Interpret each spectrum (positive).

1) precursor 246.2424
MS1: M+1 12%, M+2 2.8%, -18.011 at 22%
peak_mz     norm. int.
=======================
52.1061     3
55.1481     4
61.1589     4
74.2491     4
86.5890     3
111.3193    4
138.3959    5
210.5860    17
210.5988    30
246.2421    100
Composition C14H32NO2+; not identified further. This scan alone may not settle the call. RT = 25.7 min Collision energy 30.

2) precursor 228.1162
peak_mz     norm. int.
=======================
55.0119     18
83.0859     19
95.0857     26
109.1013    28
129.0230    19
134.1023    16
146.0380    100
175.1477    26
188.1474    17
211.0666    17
Small ions: 109.1013 C8H13+, 95.0857 C7H11+, 83.0859 C6H11+. Tentative formulas, best first: C10H18N3OS+ (49% of fragment height). The spectrum may be mixed. RT = 25.7 min Collision energy 30.

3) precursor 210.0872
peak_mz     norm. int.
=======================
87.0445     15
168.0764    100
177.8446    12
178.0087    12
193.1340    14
Mass differences fit C2H2O to 168.0764. Small ions: 87.0445 C4H7O2+. The spectrum may be mixed. RT = 25.5 min Collision energy 30.

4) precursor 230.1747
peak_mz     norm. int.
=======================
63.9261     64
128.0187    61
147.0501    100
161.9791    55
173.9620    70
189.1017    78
Tentative composition C12H24NO3+. Much of the strong signal is not assigned to this ion. The spectrum may be mixed. RT = 25.7 min Collision energy 30.

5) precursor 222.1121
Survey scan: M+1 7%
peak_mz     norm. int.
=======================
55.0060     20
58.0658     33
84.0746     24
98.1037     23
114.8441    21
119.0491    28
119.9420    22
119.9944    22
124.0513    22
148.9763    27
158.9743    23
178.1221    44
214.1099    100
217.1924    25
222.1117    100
Tentative composition C12H16NO3+. This spectrum alone may not be enough to confirm it. Much of the strong signal is not assigned to this ion. RT = 25.7 min Collision energy 30.

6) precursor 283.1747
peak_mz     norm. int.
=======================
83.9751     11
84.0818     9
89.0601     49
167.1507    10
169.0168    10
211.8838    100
Tentative composition C12H27O7+. Much of the strong signal is not assigned to this ion. The spectrum may be mixed. RT = 25.7 min Collision energy 30.

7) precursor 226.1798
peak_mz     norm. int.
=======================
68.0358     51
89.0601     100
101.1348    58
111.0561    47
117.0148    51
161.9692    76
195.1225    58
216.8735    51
Tentative composition C13H24NO2+. Much of the strong signal is not assigned to this ion. The spectrum may be mixed. RT = 25.6 min Collision energy 30.

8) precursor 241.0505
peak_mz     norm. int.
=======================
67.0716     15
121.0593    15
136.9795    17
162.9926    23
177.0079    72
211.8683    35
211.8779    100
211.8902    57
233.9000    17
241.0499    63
Reads as inorganic or metal-containing ion. Estimated probability 0.65. The spectrum may be mixed. RT = 25.6 min Collision energy 30.

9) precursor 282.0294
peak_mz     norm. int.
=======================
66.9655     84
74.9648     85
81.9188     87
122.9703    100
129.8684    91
Reads as inorganic or metal-containing ion. Estimated probability 0.65. The spectrum may be mixed. RT = 25.8 min Collision energy 30.

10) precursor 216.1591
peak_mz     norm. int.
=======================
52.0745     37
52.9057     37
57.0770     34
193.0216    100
Tentative composition C11H22NO3+. Much of the strong signal is not assigned to this ion. The spectrum may be mixed. RT = 25.6 min Collision energy 30.

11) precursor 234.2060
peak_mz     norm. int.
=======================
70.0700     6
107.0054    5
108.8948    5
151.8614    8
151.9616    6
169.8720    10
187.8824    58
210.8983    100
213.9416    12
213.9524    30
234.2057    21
Reads as inorganic or metal-containing ion. Estimated probability 0.80. The spectrum may be mixed. RT = 25.7 min Collision energy 30.

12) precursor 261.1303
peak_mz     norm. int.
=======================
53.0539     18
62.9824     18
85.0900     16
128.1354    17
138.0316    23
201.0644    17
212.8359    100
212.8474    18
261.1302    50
Composition C10H22NaO6+; not identified further. This ion alone may not settle the call. The spectrum may be mixed. RT = 25.8 min Collision energy 30.

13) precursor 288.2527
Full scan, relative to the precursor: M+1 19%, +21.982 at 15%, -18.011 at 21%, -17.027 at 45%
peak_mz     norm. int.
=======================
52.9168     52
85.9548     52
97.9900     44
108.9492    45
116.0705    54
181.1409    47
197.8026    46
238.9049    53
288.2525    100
Tentative composition C16H34NO3+. Much of the strong signal is not assigned to this ion. RT = 25.7 min Collision energy 30.

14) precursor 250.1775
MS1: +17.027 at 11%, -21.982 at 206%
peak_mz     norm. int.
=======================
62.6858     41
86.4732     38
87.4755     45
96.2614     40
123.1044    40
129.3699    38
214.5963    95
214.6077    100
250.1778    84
Composition C13H25NNaO2+; not identified further. This ion alone may not settle the call. Much of the strong signal is not assigned to this ion. RT = 25.7 min Collision energy 30.

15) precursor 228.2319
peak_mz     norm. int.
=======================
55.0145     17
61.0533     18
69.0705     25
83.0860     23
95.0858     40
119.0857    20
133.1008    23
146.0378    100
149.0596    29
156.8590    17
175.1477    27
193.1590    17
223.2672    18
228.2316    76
Tentative composition C14H30NO+. This spectrum alone may not be enough to confirm it. Much of the strong signal is not assigned to this ion. The spectrum may be mixed. RT = 25.8 min Collision energy 30.

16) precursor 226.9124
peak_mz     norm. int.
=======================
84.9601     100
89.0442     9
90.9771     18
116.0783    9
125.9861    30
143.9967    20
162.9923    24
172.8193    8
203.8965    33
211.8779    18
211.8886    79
Reads as inorganic or metal-containing ion. Estimated probability 0.80. The spectrum may be mixed. RT = 25.8 min Collision energy 30.

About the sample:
Mass spectrometer: Thermo Q Exactive HF-X Orbitrap
Study design: Lipidomics of plasma lipoprotein fractions separated by size exclusion chromatography from transgenic mice carrying human PNPLA3 I148M or wild-type PNPLA3. The aim is to compare triglyceride abundance across VLDL fractions to assess VLDL secretion differences.
Method: reversed phase C30, polarity switching
Run type: pooled QC
Run details: material: Blood (plasma); chromatography: Reversed phase; Thermo Accucore C30 (150 x 2.1 mm, 2.6 µm); sec fraction: QC Pool
Study: Lipidomics characterization from plasma VLDL fractions isolated from human PNPLA3 wild type and human PNPLA3(I148M) knock in mice.
